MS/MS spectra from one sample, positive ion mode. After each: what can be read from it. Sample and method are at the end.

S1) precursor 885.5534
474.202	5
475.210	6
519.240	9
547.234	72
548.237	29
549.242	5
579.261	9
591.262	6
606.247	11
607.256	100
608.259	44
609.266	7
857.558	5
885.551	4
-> Likely formula C55H72N4O6 ([M+H]+, ion C55H73N4O6+). Likely class: Tetrapyrroles and derivatives. Estimated probability 0.88. RT 339 s.
Assigned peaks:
- 474.202 C27H28N3O5+
- 519.240 C32H31N4O3+
- 547.234 C33H31N4O4+
- 579.261 C34H35N4O5+
- 591.262 C35H35N4O5+
- 606.247 C35H34N4O6+•
- 607.256 C35H35N4O6+
- 857.558 C54H73N4O5+ (CO lost)
- 885.551 C55H73N4O6+ (precursor)
Structure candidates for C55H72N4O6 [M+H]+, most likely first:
- C=CC1=C(C)C2=NC1=CC1=NC(=C(CC)C1=CO)C=c1[nH]c3c(c1C)C(=O)C(C(=O)OC)C=3C1=NC(=C2)C(C)C1CCC(=O)OCC=C(C)CCCC(C)CCCC(C)CCCC(C)C (0.30)
- C=CC1=C(C)C2=NC1=CC1=NC(=CC3=NC4=C(C5=NC(=C2)C(C)C5CCC(=O)OCC=C(C)CCCC(C)CCCC(C)CCCC(C)C)C(O)(C(=O)OC)C(=O)C4=C3C)C(CC)=C1C (0.07)
- C=CC1=C2C=C3N=C(C=c4[nH]c5c(c4C)C(=O)C(C(=O)OC)C=5C4=NC(=CC(=N2)C1=CO)C(C)C4CCC(=O)OCC=C(C)CCCC(C)CCCC(C)CCCC(C)C)C(CC)=C3C (0.04)
- something else (0.59)

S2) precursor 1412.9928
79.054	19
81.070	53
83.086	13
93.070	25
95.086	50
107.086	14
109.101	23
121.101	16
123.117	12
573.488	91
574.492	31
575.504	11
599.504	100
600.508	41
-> Low-mass fragments fit 123.117 C9H15+, 121.101 C9H13+, 109.101 C8H13+, 107.086 C8H11+, 95.086 C7H11+, 93.070 C7H9+, 83.086 C6H11+, 81.070 C6H9+, 79.054 C6H7+. RT 339 s.

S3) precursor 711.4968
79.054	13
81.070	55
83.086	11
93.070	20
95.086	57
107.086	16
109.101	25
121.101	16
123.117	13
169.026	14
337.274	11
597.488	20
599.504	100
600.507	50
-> Tentatively CCCCCC=CCC=CCCCCCCCC(=O)OCC(COP(=O)(O)OC)OC(=O)CCCCCCCC=CCC=CCCCCC or a related isomer (C40H71O8P, [M+H]+). Likely class: Glycerophospholipids. Estimated probability 0.56. RT 340 s.
Assigned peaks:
- 79.054 C6H7+
- 81.070 C6H9+
- 83.086 C6H11+
- 93.070 C7H9+
- 95.086 C7H11+
- 107.086 C8H11+
- 109.101 C8H13+
- 121.101 C9H13+
- 123.117 C9H15+
- 169.026 C4H10O5P+
- 337.274 C21H37O3+
- 599.504 C39H67O4+
Structure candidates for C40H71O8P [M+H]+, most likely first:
- CCCCCC=CCC=CCCCCCCCC(=O)OCC(COP(=O)(O)OC)OC(=O)CCCCCCCC=CCC=CCCCCC (0.56)
- something else (0.44)

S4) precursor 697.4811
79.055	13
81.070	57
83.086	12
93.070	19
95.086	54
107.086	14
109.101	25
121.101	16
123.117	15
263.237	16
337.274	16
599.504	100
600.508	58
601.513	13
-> A weak lead: PA 36:4, C39H69O8P, [M+H]+. Estimated probability 0.57. RT 340 s.
Assigned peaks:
- 79.055 C6H7+
- 81.070 C6H9+
- 83.086 C6H11+
- 93.070 C7H9+
- 95.086 C7H11+
- 107.086 C8H11+
- 109.101 C8H13+
- 121.101 C9H13+
- 123.117 C9H15+
- 263.237 C18H31O+
- 337.274 C21H37O3+
- 599.504 C39H67O4+ (H3PO4 lost)

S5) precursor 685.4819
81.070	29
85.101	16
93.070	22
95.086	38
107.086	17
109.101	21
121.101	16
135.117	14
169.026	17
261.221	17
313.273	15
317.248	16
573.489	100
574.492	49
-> Tentatively CCC=CCC=CCC=CCCCCCCCC(=O)OC(COC(=O)CCCCCCCCCCCCCCC)COP(=O)(O)OC or a related isomer (C38H69O8P, [M+H]+). Estimated probability 0.53. RT 341 s.
Assigned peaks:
- 81.070 C6H9+
- 85.101 C6H13+
- 93.070 C7H9+
- 95.086 C7H11+
- 107.086 C8H11+
- 109.101 C8H13+
- 121.101 C9H13+
- 135.117 C10H15+
- 169.026 C4H10O5P+
- 261.221 C18H29O+
- 313.273 C19H37O3+
- 317.248 C21H33O2+
- 573.489 C37H65O4+
Structure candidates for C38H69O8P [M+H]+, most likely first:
- CCC=CCC=CCC=CCCCCCCCC(=O)OC(COC(=O)CCCCCCCCCCCCCCC)COP(=O)(O)OC (0.53)
- CCC=CCC=CCC=CCCCCCCCC(=O)OCC(COP(=O)(O)OC)OC(=O)CCCCCCCCCCCCCCC (in silico) (0.03)
- something else (0.44)

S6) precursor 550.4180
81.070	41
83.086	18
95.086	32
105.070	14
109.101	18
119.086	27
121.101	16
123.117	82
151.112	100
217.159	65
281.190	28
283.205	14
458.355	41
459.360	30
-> Low-mass fragments fit 123.117 C9H15+, 121.101 C9H13+, 119.086 C9H11+, 109.101 C8H13+, 105.070 C8H9+, 95.086 C7H11+, 83.086 C6H11+, 81.070 C6H9+. RT 341 s.

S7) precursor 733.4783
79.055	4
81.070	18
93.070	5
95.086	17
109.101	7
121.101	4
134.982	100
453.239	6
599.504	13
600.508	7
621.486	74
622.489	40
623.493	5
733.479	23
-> Tentatively CCCCCC=CCC=CCCCCCCCC(=O)OCC(COP(=O)(O)OC)OC(=O)CCCCCCCC=CCC=CCCCCC or a related isomer (C40H71O8P, [M+Na]+). Estimated probability 0.61. RT 341 s.
Assigned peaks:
- 79.055 C6H7+
- 81.070 C6H9+
- 93.070 C7H9+
- 95.086 C7H11+
- 109.101 C8H13+
- 134.982 CH5NaO4P+
- 733.479 C40H71NaO8P+ (precursor)
Structure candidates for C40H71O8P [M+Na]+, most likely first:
- CCCCCC=CCC=CCCCCCCCC(=O)OCC(COP(=O)(O)OC)OC(=O)CCCCCCCC=CCC=CCCCCC (0.61)
- CCC=CCC=CCC=CCCCCCCCCCC(=O)OC(COC(=O)CCCCCCCC=CCCCCCC)COP(=O)(O)OC (0.04)
- something else (0.35)

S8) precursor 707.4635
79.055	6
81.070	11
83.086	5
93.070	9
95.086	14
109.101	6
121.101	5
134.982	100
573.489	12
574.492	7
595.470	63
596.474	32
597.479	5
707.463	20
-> Ion formula probably C38H69NaO8P+. A better scan would help confirm this. Estimated probability 0.74. RT 342 s.
Assigned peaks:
- 79.055 C6H7+
- 81.070 C6H9+
- 83.086 C6H11+
- 93.070 C7H9+
- 95.086 C7H11+
- 109.101 C8H13+
- 121.101 C9H13+
- 134.982 CH5NaO4P+
- 707.463 C38H69NaO8P+ (precursor)
Structure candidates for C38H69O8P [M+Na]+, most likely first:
- CCC=CCC=CCC=CCCCCCCCC(=O)OC(COC(=O)CCCCCCCCCCCCCCC)COP(=O)(O)OC (0.11)
- CCCC=CCC=CCCCCCCCC(=O)OC(COC(=O)CCCCCCCC=CCCCCCCCC)COP(=O)(O)OC (0.04)
- CCC=CCC=CCC=CCCCCCCCCCC(=O)OC(COC(=O)CCCCCCCCCCCCC)COP(=O)(O)OC (0.04)
- something else (0.81)

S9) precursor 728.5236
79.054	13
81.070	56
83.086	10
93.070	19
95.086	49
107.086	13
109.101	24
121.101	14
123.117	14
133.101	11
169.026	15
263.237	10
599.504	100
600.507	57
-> [M+NH4]+ of C40H71O8P; probably CCCCCC=CCC=CCCCCCCCC(=O)OCC(COP(=O)(O)OC)OC(=O)CCCCCCCC=CCC=CCCCCC or a near isomer. Estimated probability 0.72. RT 343 s.
Assigned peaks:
- 79.054 C6H7+
- 81.070 C6H9+
- 83.086 C6H11+
- 93.070 C7H9+
- 95.086 C7H11+
- 107.086 C8H11+
- 109.101 C8H13+
- 121.101 C9H13+
- 123.117 C9H15+
- 133.101 C10H13+
- 169.026 C4H10O5P+
- 263.237 C18H31O+
- 599.504 C39H67O4+
Structure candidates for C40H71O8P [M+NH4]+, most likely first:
- CCCCCC=CCC=CCCCCCCCC(=O)OCC(COP(=O)(O)OC)OC(=O)CCCCCCCC=CCC=CCCCCC (0.72)
- CCC=CCC=CCC=CCCCCCCCCCC(=O)OC(COC(=O)CCCCCCCC=CCCCCCC)COP(=O)(O)OC (0.03)
- something else (0.25)

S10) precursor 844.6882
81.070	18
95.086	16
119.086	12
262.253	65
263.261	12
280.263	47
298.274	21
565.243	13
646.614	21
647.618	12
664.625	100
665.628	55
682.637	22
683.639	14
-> A weak lead: HexCer 42:1;O4, C48H93NO10, [M+H]+. Estimated probability 0.61. RT 344 s.
Assigned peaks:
- 81.070 C6H9+
- 95.086 C7H11+
- 119.086 C9H11+
- 262.253 C18H32N+
- 280.263 C18H34NO+
- 298.274 C18H36NO2+
- 646.614 C42H80NO3+
- 664.625 C42H82NO4+
- 665.628 C46H81O2+
- 682.637 C42H84NO5+
- 683.639 C46H83O3+

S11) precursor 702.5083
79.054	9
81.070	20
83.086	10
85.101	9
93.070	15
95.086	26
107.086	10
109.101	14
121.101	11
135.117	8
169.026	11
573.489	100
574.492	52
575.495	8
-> Ion formula probably C38H73NO8P+. Estimated probability 0.68. RT 345 s.
Assigned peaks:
- 79.054 C6H7+
- 81.070 C6H9+
- 83.086 C6H11+
- 85.101 C6H13+
- 93.070 C7H9+
- 95.086 C7H11+
- 107.086 C8H11+
- 109.101 C8H13+
- 121.101 C9H13+
- 135.117 C10H15+
- 169.026 C4H10O5P+
- 573.489 C37H65O4+

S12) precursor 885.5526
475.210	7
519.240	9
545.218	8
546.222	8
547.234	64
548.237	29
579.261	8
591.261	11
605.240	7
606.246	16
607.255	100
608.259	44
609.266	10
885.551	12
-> Likely formula C55H72N4O6 ([M+H]+, ion C55H73N4O6+). Likely class: Tetrapyrroles and derivatives. Estimated probability 0.87. RT 345 s.
Assigned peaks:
- 475.210 C29H31O6+
- 519.240 C32H31N4O3+
- 545.218 C33H29N4O4+
- 547.234 C33H31N4O4+
- 579.261 C34H35N4O5+
- 591.261 C35H35N4O5+
- 605.240 C35H33N4O6+
- 606.246 C35H34N4O6+•
- 607.255 C35H35N4O6+
- 885.551 C55H73N4O6+ (precursor)
Structure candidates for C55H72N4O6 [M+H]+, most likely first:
- C=CC1=C(C)C2=NC1=CC1=NC(=C(CC)C1=CO)C=c1[nH]c3c(c1C)C(=O)C(C(=O)OC)C=3C1=NC(=C2)C(C)C1CCC(=O)OCC=C(C)CCCC(C)CCCC(C)CCCC(C)C (0.30)
- C=CC1=C(C)C2=NC1=CC1=NC(=CC3=NC4=C(C5=NC(=C2)C(C)C5CCC(=O)OCC=C(C)CCCC(C)CCCC(C)CCCC(C)C)C(O)(C(=O)OC)C(=O)C4=C3C)C(CC)=C1C (0.07)
- C=CC1=C2C=C3N=C(C=c4[nH]c5c(c4C)C(=O)C(C(=O)OC)C=5C4=NC(=CC(=N2)C1=CO)C(C)C4CCC(=O)OCC=C(C)CCCC(C)CCCC(C)CCCC(C)C)C(CC)=C3C (0.04)
- something else (0.59)

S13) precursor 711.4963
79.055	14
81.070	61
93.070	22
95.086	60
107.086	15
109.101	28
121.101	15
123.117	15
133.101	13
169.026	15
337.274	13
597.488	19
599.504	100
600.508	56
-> Tentatively CCCCCC=CCC=CCCCCCCCC(=O)OCC(COP(=O)(O)OC)OC(=O)CCCCCCCC=CCC=CCCCCC or a related isomer (C40H71O8P, [M+H]+). Likely class: Glycerophospholipids. Estimated probability 0.56. RT 346 s.
Assigned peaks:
- 79.055 C6H7+
- 81.070 C6H9+
- 93.070 C7H9+
- 95.086 C7H11+
- 107.086 C8H11+
- 109.101 C8H13+
- 121.101 C9H13+
- 123.117 C9H15+
- 133.101 C10H13+
- 169.026 C4H10O5P+
- 337.274 C21H37O3+
- 599.504 C39H67O4+
Structure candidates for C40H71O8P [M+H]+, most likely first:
- CCCCCC=CCC=CCCCCCCCC(=O)OCC(COP(=O)(O)OC)OC(=O)CCCCCCCC=CCC=CCCCCC (0.56)
- something else (0.44)

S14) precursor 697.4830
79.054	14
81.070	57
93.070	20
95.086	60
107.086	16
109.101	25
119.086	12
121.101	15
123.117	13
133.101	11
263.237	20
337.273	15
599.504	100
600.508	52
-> A weak lead: PA 36:4, C39H69O8P, [M+H]+. Estimated probability 0.57. RT 346 s.
Assigned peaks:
- 79.054 C6H7+
- 81.070 C6H9+
- 93.070 C7H9+
- 95.086 C7H11+
- 107.086 C8H11+
- 109.101 C8H13+
- 119.086 C9H11+
- 121.101 C9H13+
- 123.117 C9H15+
- 133.101 C10H13+
- 263.237 C18H31O+
- 337.273 C21H37O3+
- 599.504 C39H67O4+ (H3PO4 lost)

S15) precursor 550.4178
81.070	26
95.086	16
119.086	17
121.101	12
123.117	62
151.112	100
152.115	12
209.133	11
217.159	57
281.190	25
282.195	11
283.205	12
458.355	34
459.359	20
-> Low-mass fragments fit 123.117 C9H15+, 121.101 C9H13+, 119.086 C9H11+, 95.086 C7H11+, 81.070 C6H9+. RT 347 s.

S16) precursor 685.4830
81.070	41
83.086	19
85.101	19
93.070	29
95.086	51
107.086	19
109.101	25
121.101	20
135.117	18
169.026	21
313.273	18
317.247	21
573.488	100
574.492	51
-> Tentatively CCC=CCC=CCC=CCCCCCCCC(=O)OC(COC(=O)CCCCCCCCCCCCCCC)COP(=O)(O)OC or a related isomer (C38H69O8P, [M+H]+). Estimated probability 0.53. RT 347 s.
Assigned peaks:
- 81.070 C6H9+
- 83.086 C6H11+
- 85.101 C6H13+
- 93.070 C7H9+
- 95.086 C7H11+
- 107.086 C8H11+
- 109.101 C8H13+
- 121.101 C9H13+
- 135.117 C10H15+
- 169.026 C4H10O5P+
- 313.273 C19H37O3+
- 317.247 C21H33O2+
- 573.488 C37H65O4+
Structure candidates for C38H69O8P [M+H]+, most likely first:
- CCC=CCC=CCC=CCCCCCCCC(=O)OC(COC(=O)CCCCCCCCCCCCCCC)COP(=O)(O)OC (0.53)
- CCC=CCC=CCC=CCCCCCCCC(=O)OCC(COP(=O)(O)OC)OC(=O)CCCCCCCCCCCCCCC (in silico) (0.03)
- something else (0.44)

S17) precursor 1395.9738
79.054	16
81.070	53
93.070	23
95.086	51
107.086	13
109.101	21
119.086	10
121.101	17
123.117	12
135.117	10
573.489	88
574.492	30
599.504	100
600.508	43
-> The ion is C76H142NaO16P2+. Another ion of the same compound would help confirm this. Much of the strong signal is not assigned to this ion. RT 347 s.

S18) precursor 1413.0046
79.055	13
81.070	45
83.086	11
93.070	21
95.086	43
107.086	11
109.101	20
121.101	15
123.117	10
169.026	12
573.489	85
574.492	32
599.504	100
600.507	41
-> Low-mass fragments fit 123.117 C9H15+, 121.101 C9H13+, 109.101 C8H13+, 107.086 C8H11+, 95.086 C7H11+, 93.070 C7H9+, 83.086 C6H11+, 81.070 C6H9+, 79.055 C6H7+. RT 347 s.

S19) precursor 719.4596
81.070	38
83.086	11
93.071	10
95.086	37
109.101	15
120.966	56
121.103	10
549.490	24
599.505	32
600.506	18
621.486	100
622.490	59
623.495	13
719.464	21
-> Ion formula probably C39H69NaO8P+. Estimated probability 0.55. RT 348 s.
Assigned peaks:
- 81.070 C6H9+
- 83.086 C6H11+
- 93.071 C7H9+
- 95.086 C7H11+
- 109.101 C8H13+
- 549.490 C35H65O4+
- 599.505 C37H68NaO4+
- 621.486 C39H66NaO4+ (H3PO4 lost)
- 622.490 C39H67NaO4+•
- 719.464 C39H69NaO8P+ (precursor)

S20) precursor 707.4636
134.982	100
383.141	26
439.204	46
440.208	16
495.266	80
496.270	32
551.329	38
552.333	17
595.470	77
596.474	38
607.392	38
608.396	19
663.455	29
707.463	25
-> Likely formula C38H69O8P ([M+Na]+, ion C38H69NaO8P+). Estimated probability 0.74. RT 348 s.
Assigned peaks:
- 134.982 CH5NaO4P+
- 707.463 C38H69NaO8P+ (precursor)
Structure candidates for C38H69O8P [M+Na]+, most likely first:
- CCC=CCC=CCC=CCCCCCCCC(=O)OC(COC(=O)CCCCCCCCCCCCCCC)COP(=O)(O)OC (0.17)
- CCCC=CCC=CCCCCCCCC(=O)OC(COC(=O)CCCCCCCC=CCCCCCCCC)COP(=O)(O)OC (0.06)
- CCC=CCC=CCC=CCCCCCCCCCC(=O)OC(COC(=O)CCCCCCCCCCCCC)COP(=O)(O)OC (0.06)
- CCCCC=CCC=CCCCCCCCC(=O)OC(COC(=O)CCCCCCCC=CCCCCCCC)COP(=O)(O)OC (0.03)
- something else (0.68)

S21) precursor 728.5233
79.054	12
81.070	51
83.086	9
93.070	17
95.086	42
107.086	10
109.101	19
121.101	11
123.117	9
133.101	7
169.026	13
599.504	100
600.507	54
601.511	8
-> [M+NH4]+ of C40H71O8P; probably CCCCCC=CCC=CCCCCCCCC(=O)OCC(COP(=O)(O)OC)OC(=O)CCCCCCCC=CCC=CCCCCC or a near isomer. Estimated probability 0.72. RT 349 s.
Assigned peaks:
- 79.054 C6H7+
- 81.070 C6H9+
- 83.086 C6H11+
- 93.070 C7H9+
- 95.086 C7H11+
- 107.086 C8H11+
- 109.101 C8H13+
- 121.101 C9H13+
- 123.117 C9H15+
- 133.101 C10H13+
- 169.026 C4H10O5P+
- 599.504 C39H67O4+
Structure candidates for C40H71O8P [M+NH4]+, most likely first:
- CCCCCC=CCC=CCCCCCCCC(=O)OCC(COP(=O)(O)OC)OC(=O)CCCCCCCC=CCC=CCCCCC (0.72)
- CCC=CCC=CCC=CCCCCCCCCCC(=O)OC(COC(=O)CCCCCCCC=CCCCCCC)COP(=O)(O)OC (0.03)
- something else (0.25)

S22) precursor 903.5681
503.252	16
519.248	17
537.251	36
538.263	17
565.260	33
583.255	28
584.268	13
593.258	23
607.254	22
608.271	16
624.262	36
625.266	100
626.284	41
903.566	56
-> Ion formula probably C55H75N4O7+. A better scan would help confirm this. Estimated probability 0.72. RT 350 s.
Assigned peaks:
- 519.248 C30H35N2O6+
- 537.251 C32H33N4O4+
- 538.263 C37H34N2O2+•
- 565.260 C36H37O6+
- 583.255 C33H35N4O6+
- 593.258 C37H37O7+
- 607.254 C35H35N4O6+
- 624.262 C35H36N4O7+•
- 625.266 C35H37N4O7+
- 626.284 C36H40N3O7+
- 903.566 C55H75N4O7+ (precursor)

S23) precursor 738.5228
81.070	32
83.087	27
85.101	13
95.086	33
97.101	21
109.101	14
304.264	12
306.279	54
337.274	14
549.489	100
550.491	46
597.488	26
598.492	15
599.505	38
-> Low-mass fragments fit 109.101 C8H13+, 97.101 C7H13+, 95.086 C7H11+, 85.101 C6H13+, 83.087 C6H11+, 81.070 C6H9+. RT 350 s.

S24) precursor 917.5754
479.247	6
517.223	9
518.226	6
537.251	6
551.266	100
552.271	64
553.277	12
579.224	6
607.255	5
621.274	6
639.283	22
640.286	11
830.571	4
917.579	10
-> Ion formula probably C56H77N4O7+. Estimated probability 0.68. RT 350 s.
Assigned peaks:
- 518.226 C29H32N3O6+
- 537.251 C32H33N4O4+
- 551.266 C33H35N4O4+
- 552.271 C30H38N3O7+
- 579.224 C33H31N4O6+
- 607.255 C35H35N4O6+
- 621.274 C36H37N4O6+
- 639.283 C36H39N4O7+
- 917.579 C56H77N4O7+ (precursor)
Structure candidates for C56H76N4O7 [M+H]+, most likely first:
- C=Cc1c(C)c2cc3nc(c4c5nc(cc6[nH]c(cc1[nH]2)c(C)c6CC)C(C)=C5C(=O)OC4(OC)C(=O)OC)C(CCC(=O)OCC=C(C)CCCC(C)CCCC(C)CCCC(C)C)C3C (0.16)
- C=Cc1c2[nH]c(c1C)C=C1N=C(C(=C(O)C(=O)OC)C3=NC(=CC4=NC(=C2)C(C)=C4CC)C(C)=C3C(=O)OC)C(CCC(=O)OCC=C(C)CCCC(C)CCCC(C)CCCC(C)C)C1C (0.06)
- something else (0.78)

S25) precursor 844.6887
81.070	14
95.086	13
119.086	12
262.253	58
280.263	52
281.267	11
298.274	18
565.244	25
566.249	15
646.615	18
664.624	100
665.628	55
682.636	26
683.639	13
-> A weak lead: HexCer 42:1;O4, C48H93NO10, [M+H]+. Estimated probability 0.60. RT 350 s.
Assigned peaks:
- 81.070 C6H9+
- 95.086 C7H11+
- 119.086 C9H11+
- 262.253 C18H32N+
- 280.263 C18H34NO+
- 298.274 C18H36NO2+
- 646.615 C42H80NO3+
- 664.624 C42H82NO4+
- 665.628 C46H81O2+
- 682.636 C42H84NO5+
- 683.639 C46H83O3+

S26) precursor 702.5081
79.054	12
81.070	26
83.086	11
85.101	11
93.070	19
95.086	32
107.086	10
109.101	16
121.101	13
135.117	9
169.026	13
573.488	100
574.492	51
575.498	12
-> Ion formula probably C38H73NO8P+. Estimated probability 0.68. RT 351 s.
Assigned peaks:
- 79.054 C6H7+
- 81.070 C6H9+
- 83.086 C6H11+
- 85.101 C6H13+
- 93.070 C7H9+
- 95.086 C7H11+
- 107.086 C8H11+
- 109.101 C8H13+
- 121.101 C9H13+
- 135.117 C10H15+
- 169.026 C4H10O5P+
- 573.488 C37H65O4+

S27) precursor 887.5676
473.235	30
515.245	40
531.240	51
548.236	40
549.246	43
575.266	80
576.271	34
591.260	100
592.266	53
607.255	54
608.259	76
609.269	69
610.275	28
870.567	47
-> Ion formula probably C55H75N4O6+. Likely class: Tetrapyrroles and derivatives. Estimated probability 0.58. RT 351 s.
Assigned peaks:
- 531.240 C33H31N4O3+
- 575.266 C35H35N4O4+
- 591.260 C35H35N4O5+
- 592.266 C35H36N4O5+•
- 607.255 C35H35N4O6+
- 609.269 C35H37N4O6+
- 870.567 C55H74N4O5+•
Structure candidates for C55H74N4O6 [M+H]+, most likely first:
- Bacteriochlorophyll B, CC=C1c2cc3[nH]c4c(c3C)C(=O)C(C(=O)OC)c4c3nc(cc4[nH]c(cc(n2)C1C)c(C(C)=O)c4C)C(C)C3CCC(=O)OCC=C(C)CCCC(C)CCCC(C)CCCC(C)C (0.20)
- C=Cc1c2[nH]c(c1C)C=C1NC(=C3c4[nH]c(c(C)c4C(=O)C3C(=O)OC)C=c3[nH]c(c(C=O)c3CC)=C2)C(CCC(=O)OCC=C(C)CCCC(C)CCCC(C)CCCC(C)C)C1C (0.05)
- C=Cc1c(C)c2cc3nc(c4c5[nH]c(cc6nc(cc1[nH]2)C(=CO)C6CC)c(C)c5C(=O)C4C(=O)OC)C(CCC(=O)OCC=C(C)CCCC(C)CCCC(C)CCCC(C)C)C3C (0.03)
- something else (0.72)

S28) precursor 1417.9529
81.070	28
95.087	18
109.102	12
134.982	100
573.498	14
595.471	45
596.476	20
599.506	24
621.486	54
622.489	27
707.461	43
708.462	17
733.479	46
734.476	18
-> Ion formula probably C80H139O16P2+. Another ion of the same compound would help confirm this. Much of the strong signal is not assigned to this ion. RT 352 s.

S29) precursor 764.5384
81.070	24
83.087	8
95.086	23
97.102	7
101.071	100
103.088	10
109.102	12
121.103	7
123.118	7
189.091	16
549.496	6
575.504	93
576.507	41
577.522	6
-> Low-mass fragments fit 103.088 C4H11N2O+, 101.071 C4H9N2O+, 97.102 C7H13+, 95.086 C7H11+, 83.087 C6H11+, 81.070 C6H9+. RT 352 s.

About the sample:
Source: Zea mays
Acquired on: Q-Exactive
Preparation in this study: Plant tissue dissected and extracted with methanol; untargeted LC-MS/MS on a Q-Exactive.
Material: corn plant tissue
Treatment: untreated control
Extract: methanol
Dataset: Corn-Bacillus Interaction V
